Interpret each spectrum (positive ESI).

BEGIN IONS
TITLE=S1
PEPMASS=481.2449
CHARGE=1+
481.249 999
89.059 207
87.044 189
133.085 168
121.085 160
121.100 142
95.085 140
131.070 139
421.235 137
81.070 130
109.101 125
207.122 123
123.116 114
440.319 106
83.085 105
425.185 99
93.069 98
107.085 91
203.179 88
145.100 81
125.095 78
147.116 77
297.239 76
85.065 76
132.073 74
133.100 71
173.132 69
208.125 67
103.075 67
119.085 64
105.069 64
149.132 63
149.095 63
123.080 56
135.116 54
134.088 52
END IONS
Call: By mass alone: 149.132 C11H17+, 149.095 C10H13O+, 147.116 C11H15+, 145.100 C11H13+, 135.116 C10H15+, 133.100 C10H13+, 133.085 C6H13O3+, 131.070 C6H11O3+, 125.095 C8H13O+, 123.116 C9H15+, 123.080 C8H11O+, 121.100 C9H13+, 121.085 C5H13O3+, 119.085 C9H11+, 109.101 C8H13+, 107.085 C8H11+, 105.069 C8H9+, 103.075 C5H11O2+, 95.085 C7H11+, 93.069 C7H9+, 89.059 C4H9O2+, 87.044 C4H7O2+, 85.065 C5H9O+, 83.085 C6H11+, 81.070 C6H9+. Ranked ion formulas (unconfirmed): C23H37N4O5S+ 0.19. It comes off at 11.3 min.

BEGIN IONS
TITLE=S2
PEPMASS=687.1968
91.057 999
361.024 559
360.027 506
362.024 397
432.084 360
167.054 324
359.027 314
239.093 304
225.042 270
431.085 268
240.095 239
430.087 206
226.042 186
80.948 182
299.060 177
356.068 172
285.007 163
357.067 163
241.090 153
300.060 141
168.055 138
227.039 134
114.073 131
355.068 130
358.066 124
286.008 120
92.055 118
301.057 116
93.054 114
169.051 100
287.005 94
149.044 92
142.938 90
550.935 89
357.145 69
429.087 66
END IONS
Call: By mass alone: 149.044 C5H9O5+, 93.054 C3H9O3+. It comes off at 13.0 min.

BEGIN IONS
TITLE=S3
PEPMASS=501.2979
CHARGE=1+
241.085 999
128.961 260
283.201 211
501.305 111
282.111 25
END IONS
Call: Ranked ion formulas (unconfirmed): C28H46NaO4S+ 0.13. It comes off at 11.1 min.

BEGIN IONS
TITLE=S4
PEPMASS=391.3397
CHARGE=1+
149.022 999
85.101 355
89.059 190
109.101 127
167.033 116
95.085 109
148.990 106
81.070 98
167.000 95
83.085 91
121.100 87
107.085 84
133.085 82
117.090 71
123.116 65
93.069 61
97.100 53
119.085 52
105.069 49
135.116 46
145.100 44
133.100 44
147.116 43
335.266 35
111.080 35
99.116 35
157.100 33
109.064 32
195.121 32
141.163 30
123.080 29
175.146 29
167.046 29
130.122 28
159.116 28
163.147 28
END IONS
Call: Likely formula C22H46O5 ([M+H]+, ion C22H47O5+). It comes off at 11.2 min.

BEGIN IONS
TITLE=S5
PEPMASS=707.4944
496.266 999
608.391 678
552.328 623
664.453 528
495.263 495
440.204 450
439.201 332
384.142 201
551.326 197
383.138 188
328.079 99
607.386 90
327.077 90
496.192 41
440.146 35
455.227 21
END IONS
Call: Ranked ion formulas (unconfirmed): C43H67N2O6+ 0.46. It comes off at 12.3 min.

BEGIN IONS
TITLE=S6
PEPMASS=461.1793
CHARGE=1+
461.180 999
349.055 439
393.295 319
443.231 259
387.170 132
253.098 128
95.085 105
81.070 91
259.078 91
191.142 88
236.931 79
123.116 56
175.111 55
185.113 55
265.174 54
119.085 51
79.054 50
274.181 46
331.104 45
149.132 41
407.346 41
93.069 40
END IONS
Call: By mass alone: 123.116 C9H15+, 119.085 C9H11+, 95.085 C7H11+, 93.069 C7H9+, 81.070 C6H9+, 79.054 C6H7+. It comes off at 11.7 min.

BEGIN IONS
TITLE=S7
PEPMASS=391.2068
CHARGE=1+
391.206 999 precursor
149.022 371 C8H5O3+
323.161 107
167.033 40 C8H7O4+
109.100 32 C8H13+
81.069 23 C6H9+
95.085 22 C7H11+
123.116 19 C9H15+
83.085 15 C6H11+
148.989 14
323.125 12
149.131 11
165.162 10
97.100 10
107.085 10
121.100 9
187.148 9
159.115 9
209.132 9
183.114 8
135.116 8
99.080 7
END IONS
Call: Best ion formula, uncertain: C20H32NaO6+. It comes off at 11.6 min.

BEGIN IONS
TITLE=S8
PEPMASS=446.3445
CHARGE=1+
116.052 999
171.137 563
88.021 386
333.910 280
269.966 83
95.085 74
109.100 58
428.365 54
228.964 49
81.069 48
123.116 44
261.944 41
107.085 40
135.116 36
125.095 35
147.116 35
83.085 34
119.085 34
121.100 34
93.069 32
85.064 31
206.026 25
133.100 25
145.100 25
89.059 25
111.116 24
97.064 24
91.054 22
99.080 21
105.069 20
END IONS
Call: By mass alone: 171.137 C10H19O2+, 109.100 C8H13+, 95.085 C7H11+. It comes off at 11.1 min.

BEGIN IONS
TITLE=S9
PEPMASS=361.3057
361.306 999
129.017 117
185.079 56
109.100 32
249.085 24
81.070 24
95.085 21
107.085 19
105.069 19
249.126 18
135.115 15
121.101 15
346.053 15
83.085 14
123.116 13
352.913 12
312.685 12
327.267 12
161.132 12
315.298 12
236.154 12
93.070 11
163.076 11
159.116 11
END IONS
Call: By mass alone: 159.116 C12H15+, 129.017 C5H5O4+, 123.116 C9H15+, 121.101 C9H13+, 109.100 C8H13+, 107.085 C8H11+, 105.069 C8H9+, 95.085 C7H11+, 93.070 C7H9+, 83.085 C6H11+, 81.070 C6H9+. It comes off at 11.5 min.

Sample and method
Source given for the study: environmental samples
Mass spectrometer: Q Exactive
Study design: Non-targeted LC-MS/MS of seawater dissolved organic matter and sea spray aerosol from a mesocosm experiment with induced phytoplankton blooms. Samples come from three blooms and replicate mesocosm tanks (MART A, B, C), with filter, PPL and methanol blanks.
Time: time point A
Bloom: 2
Setting: BEAST 2018 mesocosm experiment
Material: sea spray aerosol
Dataset: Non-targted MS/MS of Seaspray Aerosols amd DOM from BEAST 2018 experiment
